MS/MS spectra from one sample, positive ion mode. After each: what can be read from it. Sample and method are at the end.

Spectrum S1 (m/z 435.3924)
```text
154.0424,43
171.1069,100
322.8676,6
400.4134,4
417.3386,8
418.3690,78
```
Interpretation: Composition C27H51N2O2+; not identified further. A better scan would help confirm this. Retention time: 25.2 min.

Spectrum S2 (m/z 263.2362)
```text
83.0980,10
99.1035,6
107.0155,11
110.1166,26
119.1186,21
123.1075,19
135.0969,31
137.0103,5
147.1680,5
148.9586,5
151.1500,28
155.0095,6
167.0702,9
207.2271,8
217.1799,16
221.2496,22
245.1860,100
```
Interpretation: Composition C18H31O+; not identified further. A better scan would help confirm this. Much of the strong signal is not assigned to this ion. Retention time: 24.5 min.

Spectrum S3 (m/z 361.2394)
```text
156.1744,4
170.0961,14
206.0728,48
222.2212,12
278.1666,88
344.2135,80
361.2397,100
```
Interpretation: Precursor loses NH3 to 344.2135. Low-mass fragments fit 170.0961 C12H12N+. Formula candidates: C22H34ClN2+, score 0.29. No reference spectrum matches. Retention time: 24.1 min.

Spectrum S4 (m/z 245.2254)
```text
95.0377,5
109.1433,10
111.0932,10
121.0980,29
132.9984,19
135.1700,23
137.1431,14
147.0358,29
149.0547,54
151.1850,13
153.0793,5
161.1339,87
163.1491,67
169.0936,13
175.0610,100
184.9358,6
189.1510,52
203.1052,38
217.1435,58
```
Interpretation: Best ion formula, uncertain: C18H29+. Another ion of the same compound would help confirm this. Much of the strong signal is not assigned to this ion. Retention time: 26.2 min.

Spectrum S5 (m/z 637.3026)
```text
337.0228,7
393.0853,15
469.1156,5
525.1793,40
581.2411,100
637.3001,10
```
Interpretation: Precursor loses C4H8 to 581.2411. Formula candidates: C27H50NaO15+, score 0.08. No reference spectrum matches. Retention time: 25.4 min.

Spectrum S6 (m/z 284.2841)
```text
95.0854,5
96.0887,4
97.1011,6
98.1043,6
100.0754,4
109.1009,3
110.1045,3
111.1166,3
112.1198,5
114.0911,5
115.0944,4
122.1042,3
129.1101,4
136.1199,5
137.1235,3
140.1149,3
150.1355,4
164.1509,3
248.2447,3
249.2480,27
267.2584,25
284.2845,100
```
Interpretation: Precursor loses NH3 to 267.2584, H2O + NH3 to 249.2480. No confident formula. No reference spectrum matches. Retention time: 24.1 min.

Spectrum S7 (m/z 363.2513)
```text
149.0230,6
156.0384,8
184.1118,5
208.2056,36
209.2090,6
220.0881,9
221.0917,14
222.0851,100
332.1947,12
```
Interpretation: Best ion formula, uncertain: C22H35O4+. A better scan would help confirm this. Retention time: 26.0 min.

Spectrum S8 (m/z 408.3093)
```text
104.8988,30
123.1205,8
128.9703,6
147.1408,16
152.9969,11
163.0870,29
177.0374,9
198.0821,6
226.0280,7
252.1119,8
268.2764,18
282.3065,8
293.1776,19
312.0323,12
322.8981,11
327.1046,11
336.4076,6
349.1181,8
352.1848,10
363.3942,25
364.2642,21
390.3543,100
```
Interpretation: Best ion formula, uncertain: C24H42NO4+. Retention time: 26.3 min.

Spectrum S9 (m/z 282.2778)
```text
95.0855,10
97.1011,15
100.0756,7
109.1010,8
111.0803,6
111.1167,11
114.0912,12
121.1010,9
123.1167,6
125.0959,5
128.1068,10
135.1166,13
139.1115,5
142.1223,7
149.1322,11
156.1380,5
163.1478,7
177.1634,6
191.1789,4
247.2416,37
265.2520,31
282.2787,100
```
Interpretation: A weak lead: FA 18:1 amide, C18H35NO, [M+H]+. Estimated probability 0.53. Retention time: 25.1 min.
Assigned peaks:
- 282.2787 C18H36NO+ precursor
- 265.2520 C18H33O+
- 247.2416 C18H31+
- 156.1380 C9H18NO+
- 149.1322 C11H17+
- 142.1223 C8H16NO+
- 139.1115 C9H15O+
- 135.1166 C10H15+
- 128.1068 C7H14NO+
- 125.0959 C8H13O+
- 123.1167 C9H15+
- 121.1010 C9H13+
- 114.0912 C6H12NO+
- 111.1167 C8H15+
- 111.0803 C7H11O+
- 109.1010 C8H13+
- 100.0756 C5H10NO+
- 97.1011 C7H13+
- 95.0855 C7H11+

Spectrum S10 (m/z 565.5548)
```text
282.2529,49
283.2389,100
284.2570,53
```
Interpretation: Composition C36H71N2O2+; not identified further. What was isolated is the M+2 isotope of that ion. Estimated probability 0.90. Retention time: 24.8 min.

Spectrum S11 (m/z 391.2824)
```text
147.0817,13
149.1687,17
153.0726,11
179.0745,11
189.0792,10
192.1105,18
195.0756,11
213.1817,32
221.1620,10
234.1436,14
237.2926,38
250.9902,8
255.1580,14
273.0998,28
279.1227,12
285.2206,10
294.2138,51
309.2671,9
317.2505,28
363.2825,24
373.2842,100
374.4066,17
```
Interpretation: Best ion formula, uncertain: C24H39O4+. Retention time: 25.5 min.

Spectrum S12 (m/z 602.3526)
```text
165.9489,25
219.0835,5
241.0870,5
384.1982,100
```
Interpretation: Composition C34H49N3NaO5+; not identified further. A better scan would help confirm this. Retention time: 24.8 min.

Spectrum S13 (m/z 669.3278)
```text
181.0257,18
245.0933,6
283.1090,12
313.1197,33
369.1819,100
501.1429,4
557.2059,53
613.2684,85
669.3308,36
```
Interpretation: Precursor loses C4H8 to 613.2684. Formula candidates: C41H46N2NaO5+, score 0.17. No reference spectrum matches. Retention time: 24.4 min.

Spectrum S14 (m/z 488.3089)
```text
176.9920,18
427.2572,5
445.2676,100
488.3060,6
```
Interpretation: Likely the lipid LPE O-18:1 (C23H48NO6P, [M+Na]+). Estimated probability 0.72. Retention time: 25.6 min.
Assigned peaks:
- 488.3060 C23H48NNaO6P+ precursor
- 445.2676 C21H43NaO6P+
- 427.2572 C21H41NaO5P+
- 176.9920 C3H7NaO5P+

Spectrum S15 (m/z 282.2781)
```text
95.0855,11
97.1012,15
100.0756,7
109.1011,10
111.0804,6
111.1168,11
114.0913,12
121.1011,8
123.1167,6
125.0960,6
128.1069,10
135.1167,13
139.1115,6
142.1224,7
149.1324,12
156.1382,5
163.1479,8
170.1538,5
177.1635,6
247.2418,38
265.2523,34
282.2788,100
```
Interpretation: A weak lead: FA 18:1 amide, C18H35NO, [M+H]+. Estimated probability 0.53. Retention time: 26.2 min.
Assigned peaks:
- 282.2788 C18H36NO+ precursor
- 265.2523 C18H33O+
- 247.2418 C18H31+
- 170.1538 C10H20NO+
- 156.1382 C9H18NO+
- 149.1324 C11H17+
- 142.1224 C8H16NO+
- 139.1115 C9H15O+
- 135.1167 C10H15+
- 128.1069 C7H14NO+
- 125.0960 C8H13O+
- 123.1167 C9H15+
- 121.1011 C9H13+
- 114.0913 C6H12NO+
- 111.1168 C8H15+
- 111.0804 C7H11O+
- 109.1011 C8H13+
- 100.0756 C5H10NO+
- 97.1012 C7H13+
- 95.0855 C7H11+

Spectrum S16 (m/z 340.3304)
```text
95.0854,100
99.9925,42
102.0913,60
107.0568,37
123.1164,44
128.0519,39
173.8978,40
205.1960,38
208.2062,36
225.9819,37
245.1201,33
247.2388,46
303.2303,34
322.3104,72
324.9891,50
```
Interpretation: Best ion formula, uncertain: C20H42N3O+. A better scan would help confirm this. Retention time: 24.9 min.

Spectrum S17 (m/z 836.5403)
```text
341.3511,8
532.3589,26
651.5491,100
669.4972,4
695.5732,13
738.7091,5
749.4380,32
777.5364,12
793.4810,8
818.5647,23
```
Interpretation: A weak lead: PS 40:6, C46H78NO10P, [M+H]+. A better scan would help confirm this. Estimated probability 0.65. Retention time: 25.7 min.
Assigned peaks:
- 749.4380 C41H66O10P+
- 669.4972 C42H70O4P+
- 532.3589 C24H55NO9P+

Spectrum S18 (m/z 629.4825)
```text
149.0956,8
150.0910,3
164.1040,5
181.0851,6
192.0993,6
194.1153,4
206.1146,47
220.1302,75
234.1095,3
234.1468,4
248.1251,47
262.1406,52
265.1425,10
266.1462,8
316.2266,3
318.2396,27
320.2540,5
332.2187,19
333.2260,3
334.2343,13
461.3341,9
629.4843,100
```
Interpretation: Likely formula C36H66N2O5 ([M+Na]+, ion C36H66N2NaO5+). Estimated probability 0.77. Retention time: 24.4 min.
Assigned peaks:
- 629.4843 C36H66N2NaO5+ precursor
- 334.2343 C18H33NNaO3+
- 332.2187 C18H31NNaO3+
- 320.2540 C18H35NNaO2+
- 318.2396 C18H33NNaO2+
- 316.2266 C20H30NO2+
- 265.1425 C15H21O4+
- 262.1406 C13H21NNaO3+
- 248.1251 C12H19NNaO3+
- 234.1468 C12H21NNaO2+
- 234.1095 C11H17NNaO3+
- 220.1302 C11H19NNaO2+
- 206.1146 C10H17NNaO2+
- 194.1153 C9H17NNaO2+
- 192.0993 C9H15NNaO2+
- 181.0851 C10H13O3+
- 164.1040 C8H15NNaO+
- 150.0910 C9H12NO+
- 149.0956 C10H13O+

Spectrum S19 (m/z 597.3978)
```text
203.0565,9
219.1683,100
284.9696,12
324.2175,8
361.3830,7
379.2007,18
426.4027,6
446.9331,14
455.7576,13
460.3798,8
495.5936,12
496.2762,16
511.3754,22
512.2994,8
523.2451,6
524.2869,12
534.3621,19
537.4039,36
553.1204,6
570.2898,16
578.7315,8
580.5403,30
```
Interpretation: Composition C34H53N4O5+; not identified further. Another ion of the same compound would help confirm this. Retention time: 24.8 min.

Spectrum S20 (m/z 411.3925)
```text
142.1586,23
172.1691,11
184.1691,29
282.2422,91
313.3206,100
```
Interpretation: Likely formula C25H50N2O2 ([M+H]+, ion C25H51N2O2+). Likely class: Fatty Acyls. Estimated probability 0.72. Retention time: 26.0 min.
Assigned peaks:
- 313.3206 C19H41N2O+
- 282.2422 C17H32NO2+
- 184.1691 C11H22NO+
- 172.1691 C10H22NO+
- 142.1586 C9H20N+

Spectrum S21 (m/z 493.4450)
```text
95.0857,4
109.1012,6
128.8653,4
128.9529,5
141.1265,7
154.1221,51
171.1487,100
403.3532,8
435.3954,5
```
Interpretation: Formula candidates: C29H57N4O2+, score 0.62. The first would be C29H56N4O2 as [M+H]+. If C29H57N4O2+: assigned ions: 435.3954 C27H51N2O2+, 171.1487 C9H19N2O+, 154.1221 C9H16NO+, 141.1265 C9H17O+, 109.1012 C8H13+, 95.0857 C7H11+. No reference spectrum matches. Retention time: 25.1 min.

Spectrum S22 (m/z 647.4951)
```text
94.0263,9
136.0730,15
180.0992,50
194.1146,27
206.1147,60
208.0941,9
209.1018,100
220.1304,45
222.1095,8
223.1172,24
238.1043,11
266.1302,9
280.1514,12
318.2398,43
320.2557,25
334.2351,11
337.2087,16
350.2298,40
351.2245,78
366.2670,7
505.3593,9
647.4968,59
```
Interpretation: Best ion formula, uncertain: C36H68N2NaO6+. Another ion of the same compound would help confirm this. Estimated probability 0.64. Retention time: 24.3 min.
Assigned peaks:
- 647.4968 C36H68N2NaO6+ precursor
- 505.3593 C27H50N2NaO5+
- 351.2245 C17H32N2NaO4+
- 350.2298 C18H33NNaO4+
- 337.2087 C16H30N2NaO4+
- 334.2351 C18H33NNaO3+
- 320.2557 C18H35NNaO2+
- 318.2398 C18H33NNaO2+
- 280.1514 C13H23NNaO4+
- 238.1043 C10H17NNaO4+
- 223.1172 C9H19O6+
- 222.1095 C10H17NNaO3+
- 220.1304 C11H19NNaO2+
- 209.1018 C8H17O6+
- 208.0941 C9H15NNaO3+
- 206.1147 C10H17NNaO2+
- 194.1146 C9H17NNaO2+
- 180.0992 C8H15NNaO2+
- 136.0730 C6H11NNaO+
- 94.0263 C3H5NNaO+

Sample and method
Sample origin: Mus musculus
MS platform: LTQ Orbitrap Velos
Study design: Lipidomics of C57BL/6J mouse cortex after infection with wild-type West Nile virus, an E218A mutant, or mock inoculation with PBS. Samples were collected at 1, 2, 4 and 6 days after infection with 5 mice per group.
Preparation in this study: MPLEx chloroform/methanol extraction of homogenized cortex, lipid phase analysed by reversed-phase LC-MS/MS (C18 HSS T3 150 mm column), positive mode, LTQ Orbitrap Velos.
Sample: extract: MPLEx chloroform/methanol, lipid phase; time: 6 days; treatment: wild-type West Nile virus; strain: C57BL/6J; material: brain cortex; method: LC-MS/MS lipidomics, positive mode, C18 150 mm
Project: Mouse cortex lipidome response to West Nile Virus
Tags: omics, lipidomics, WNV
